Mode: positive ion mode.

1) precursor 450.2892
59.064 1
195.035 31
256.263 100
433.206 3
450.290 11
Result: Best ion formula, uncertain: C28H37FN3O+. Elutes at 164 s.

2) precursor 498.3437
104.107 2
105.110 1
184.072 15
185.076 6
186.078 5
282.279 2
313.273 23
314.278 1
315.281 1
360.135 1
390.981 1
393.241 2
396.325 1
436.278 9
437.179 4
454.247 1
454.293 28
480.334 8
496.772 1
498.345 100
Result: Best ion formula, uncertain: C24H51NO7P+. The selected precursor is its M+2 isotope peak. Elutes at 104 s.

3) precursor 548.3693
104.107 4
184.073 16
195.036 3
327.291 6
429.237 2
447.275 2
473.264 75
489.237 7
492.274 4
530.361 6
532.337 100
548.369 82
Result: C28H55NO7P+; most likely C28H54NO7P as [M+H]+. No structure assigned. Class: Glycerophospholipids. Elutes at 119 s.
Annotated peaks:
- 548.369 precursor
- 532.337 C27H51NO7P+ (loss of CH4)
- 530.361 C28H53NO6P+ (loss of H2O)
- 184.073 C5H15NO4P+

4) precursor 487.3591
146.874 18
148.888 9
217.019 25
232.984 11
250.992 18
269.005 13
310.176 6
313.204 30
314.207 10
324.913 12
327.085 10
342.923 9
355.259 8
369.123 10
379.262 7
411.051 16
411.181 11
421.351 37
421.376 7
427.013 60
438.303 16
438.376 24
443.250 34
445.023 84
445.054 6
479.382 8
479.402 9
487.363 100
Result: Best ion formula, uncertain: C25H52NaO7+. Another ion of the same compound would help confirm this. Some main peaks are unassigned, so the spectrum may be mixed. Elutes at 133 s.

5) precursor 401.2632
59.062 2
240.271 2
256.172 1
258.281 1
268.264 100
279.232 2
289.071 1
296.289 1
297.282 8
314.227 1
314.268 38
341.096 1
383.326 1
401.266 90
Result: The ion is C23H38NaO4+. Another ion of the same compound would help confirm this. Some main peaks are unassigned, so the spectrum may be mixed. Elutes at 130 s.

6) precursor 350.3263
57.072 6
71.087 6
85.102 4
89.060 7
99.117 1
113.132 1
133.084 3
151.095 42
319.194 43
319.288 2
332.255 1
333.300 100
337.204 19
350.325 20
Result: Neutral losses: NH3 to 333.300. By mass alone: 89.060 C4H9O2+. Elutes at 113 s.

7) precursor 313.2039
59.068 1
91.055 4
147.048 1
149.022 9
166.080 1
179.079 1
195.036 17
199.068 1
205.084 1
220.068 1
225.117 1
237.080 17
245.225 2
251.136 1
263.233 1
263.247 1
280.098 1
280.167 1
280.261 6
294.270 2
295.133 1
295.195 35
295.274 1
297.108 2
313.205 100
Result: Neutral losses: H2O to 295.195. By mass alone: 91.055 C7H7+. Elutes at 135 s.

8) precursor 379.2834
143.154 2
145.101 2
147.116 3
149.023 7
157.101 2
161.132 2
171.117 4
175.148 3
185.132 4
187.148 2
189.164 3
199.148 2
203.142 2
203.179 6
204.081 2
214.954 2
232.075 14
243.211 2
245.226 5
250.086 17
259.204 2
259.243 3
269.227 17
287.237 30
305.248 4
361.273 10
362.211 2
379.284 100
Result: A weak lead: MG 20:4, C23H38O4, [M+H]+. Elutes at 129 s.
Annotated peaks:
- 379.284 precursor
- 361.273 C23H37O3+ (loss of H2O)
- 305.248 C20H33O2+ (loss of C3H6O2)
- 287.237 C20H31O+ (loss of C3H8O3)
- 269.227 C20H29+ (loss of C3H10O4)
- 259.243 C19H31+ (loss of C4H8O4)
- 259.204 C18H27O+ (loss of C5H12O3)
- 245.226 C18H29+ (loss of C5H10O4)
- 243.211 C18H27+ (loss of C5H12O4)
- 203.179 C15H23+ (loss of C8H16O4)
- 203.142 C14H19O+ (loss of C9H20O3)
- 199.148 C15H19+ (loss of C8H20O4)
- 189.164 C14H21+ (loss of C9H18O4)
- 187.148 C14H19+ (loss of C9H20O4)
- 185.132 C14H17+ (loss of C9H22O4)
- 175.148 C13H19+
- 171.117 C13H15+
- 161.132 C12H17+
- 157.101 C12H13+
- 149.023 C8H5O3+
- 147.116 C11H15+
- 145.101 C11H13+

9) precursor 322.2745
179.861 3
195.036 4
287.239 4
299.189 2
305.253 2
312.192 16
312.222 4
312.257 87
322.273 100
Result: Best ion formula, uncertain: C20H36NO2+. This scan alone may not settle the call. Some main peaks are unassigned, so the spectrum may be mixed. Elutes at 109 s.

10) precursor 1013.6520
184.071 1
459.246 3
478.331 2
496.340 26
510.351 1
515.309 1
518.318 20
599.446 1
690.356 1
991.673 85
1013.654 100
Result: Best ion formula, uncertain: C48H100N2NaO14P2+. Elutes at 99 s.

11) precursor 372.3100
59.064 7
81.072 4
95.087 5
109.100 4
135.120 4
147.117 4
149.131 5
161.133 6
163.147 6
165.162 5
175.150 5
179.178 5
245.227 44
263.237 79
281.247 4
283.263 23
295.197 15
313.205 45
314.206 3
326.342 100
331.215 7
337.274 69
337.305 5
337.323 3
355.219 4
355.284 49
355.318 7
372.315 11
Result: Best ion formula, uncertain: C21H42NO4+. Another ion of the same compound would help confirm this. Elutes at 132 s.
Annotated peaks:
- 355.284 C21H39O4+ (loss of NH3)
- 337.274 C21H37O3+ (loss of H2O + NH3)
- 283.263 C18H35O2+ (loss of C3H7NO2)
- 281.247 C18H33O2+ (loss of C3H9NO2)
- 263.237 C18H31O+ (loss of C3H11NO3)
- 245.227 C18H29+ (loss of C3H13NO4)
- 163.147 C12H19+
- 161.133 C12H17+

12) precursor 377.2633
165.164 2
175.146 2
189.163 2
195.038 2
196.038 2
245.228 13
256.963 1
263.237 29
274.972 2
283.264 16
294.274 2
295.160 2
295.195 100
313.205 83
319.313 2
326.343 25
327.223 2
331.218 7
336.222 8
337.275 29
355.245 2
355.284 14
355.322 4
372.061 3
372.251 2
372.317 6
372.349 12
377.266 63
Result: Best ion formula, uncertain: C21H38NaO4+. Another ion of the same compound would help confirm this. Some main peaks are unassigned, so the spectrum may be mixed. Elutes at 132 s.

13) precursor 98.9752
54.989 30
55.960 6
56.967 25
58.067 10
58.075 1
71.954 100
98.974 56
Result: Likely inorganic or metal-containing ion. Elutes at 164 s.

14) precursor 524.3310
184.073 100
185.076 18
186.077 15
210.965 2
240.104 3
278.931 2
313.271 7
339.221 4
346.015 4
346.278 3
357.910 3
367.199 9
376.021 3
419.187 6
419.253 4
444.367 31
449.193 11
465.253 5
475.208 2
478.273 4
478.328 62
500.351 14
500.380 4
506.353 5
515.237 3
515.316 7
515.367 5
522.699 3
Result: Best ion formula, uncertain: C25H51NO8P+. Class: Glycerophospholipids. Elutes at 98 s.
Annotated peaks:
- 478.328 C24H49NO6P+ (loss of CH2O2)
- 444.367 C25H50NO5+ (loss of HPO3)
- 184.073 C5H15NO4P+

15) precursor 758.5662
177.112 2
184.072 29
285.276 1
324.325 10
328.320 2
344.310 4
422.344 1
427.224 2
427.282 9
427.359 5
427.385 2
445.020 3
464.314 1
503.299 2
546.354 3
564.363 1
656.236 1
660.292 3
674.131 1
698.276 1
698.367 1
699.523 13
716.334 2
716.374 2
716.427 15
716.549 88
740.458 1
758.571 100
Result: The ion is C42H81NO8P+. Elutes at 139 s.

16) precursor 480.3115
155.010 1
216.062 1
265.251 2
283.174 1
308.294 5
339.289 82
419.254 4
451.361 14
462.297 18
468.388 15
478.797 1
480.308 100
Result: Ranked ion formulas (unconfirmed): C30H42NO4+ (56% of fragment height). Elutes at 106 s.

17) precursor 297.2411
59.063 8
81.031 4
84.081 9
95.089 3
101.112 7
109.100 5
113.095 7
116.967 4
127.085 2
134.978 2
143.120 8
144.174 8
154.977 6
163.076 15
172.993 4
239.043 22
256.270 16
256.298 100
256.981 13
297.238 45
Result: By mass alone: 144.174 C9H22N+, 84.081 C5H10N+. Elutes at 117 s.

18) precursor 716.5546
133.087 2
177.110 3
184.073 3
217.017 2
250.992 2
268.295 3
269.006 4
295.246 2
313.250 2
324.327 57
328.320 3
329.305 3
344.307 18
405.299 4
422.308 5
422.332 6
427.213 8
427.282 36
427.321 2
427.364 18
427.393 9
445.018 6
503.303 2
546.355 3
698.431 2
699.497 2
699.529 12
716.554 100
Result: Neutral losses: NH3 to 699.529. Ranked ion formulas (unconfirmed): C42H74N3O6+ (81% of fragment height). Top candidate: [M+NH4]+ of C42H70N2O6. Assuming C42H74N3O6+: peaks explained: 699.529 C42H71N2O6+, 546.355 C30H48N3O6+, 427.393 C30H51O+, 427.321 C28H43O3+, 405.299 C25H41O4+, 329.305 C20H41O3+, 328.320 C20H42NO2+, 324.327 C21H42NO+. Elutes at 138 s.

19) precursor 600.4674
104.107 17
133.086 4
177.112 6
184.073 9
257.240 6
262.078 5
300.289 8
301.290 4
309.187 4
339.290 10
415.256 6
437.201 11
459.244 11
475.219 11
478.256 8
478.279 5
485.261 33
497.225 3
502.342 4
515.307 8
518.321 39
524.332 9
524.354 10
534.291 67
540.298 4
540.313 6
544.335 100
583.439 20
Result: Best ion formula, uncertain: C30H66NO10+. This scan alone may not settle the call. Elutes at 98 s.

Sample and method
Source: Rattus norvegicus
Preparation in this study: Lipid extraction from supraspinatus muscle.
Time: 60 days after surgery
Material: supraspinatus muscle
Health: rotator cuff tear
Setting: right shoulder
Data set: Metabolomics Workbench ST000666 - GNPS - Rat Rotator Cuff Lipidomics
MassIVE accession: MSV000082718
